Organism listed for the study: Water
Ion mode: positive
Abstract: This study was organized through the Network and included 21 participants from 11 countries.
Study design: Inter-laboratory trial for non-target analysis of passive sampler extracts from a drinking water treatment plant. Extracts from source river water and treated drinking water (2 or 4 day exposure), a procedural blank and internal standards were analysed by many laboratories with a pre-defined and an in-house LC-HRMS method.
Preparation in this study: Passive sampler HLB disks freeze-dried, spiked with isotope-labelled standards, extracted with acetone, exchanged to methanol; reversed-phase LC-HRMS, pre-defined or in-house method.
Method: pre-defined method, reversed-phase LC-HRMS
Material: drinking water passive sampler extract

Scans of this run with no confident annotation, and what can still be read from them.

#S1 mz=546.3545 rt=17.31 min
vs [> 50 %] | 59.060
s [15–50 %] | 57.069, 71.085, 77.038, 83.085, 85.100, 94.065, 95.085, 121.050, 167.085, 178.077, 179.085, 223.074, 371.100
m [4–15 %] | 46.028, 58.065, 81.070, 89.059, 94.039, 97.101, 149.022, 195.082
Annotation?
Low-mass fragments fit 97.101 C7H13+, 94.065 C6H8N+, 83.085 C6H11+, 81.070 C6H9+, 71.085 C5H11+. No confident formula. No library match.

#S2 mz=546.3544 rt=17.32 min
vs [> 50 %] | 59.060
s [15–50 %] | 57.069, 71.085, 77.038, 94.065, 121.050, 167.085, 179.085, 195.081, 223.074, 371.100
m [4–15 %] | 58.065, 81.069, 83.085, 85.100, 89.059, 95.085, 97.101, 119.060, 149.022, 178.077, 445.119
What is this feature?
Low-mass fragments fit 97.101 C7H13+, 94.065 C6H8N+, 83.085 C6H11+, 71.085 C5H11+, 58.065 C3H8N+. No confident formula. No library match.

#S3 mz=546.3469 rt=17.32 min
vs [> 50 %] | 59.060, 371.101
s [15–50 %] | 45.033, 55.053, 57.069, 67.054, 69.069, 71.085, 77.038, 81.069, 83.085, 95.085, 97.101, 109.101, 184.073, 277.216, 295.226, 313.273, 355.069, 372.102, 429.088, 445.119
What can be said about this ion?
Low-mass fragments fit 97.101 C7H13+, 83.085 C6H11+, 71.085 C5H11+, 69.069 C5H9+. No confident formula. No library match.
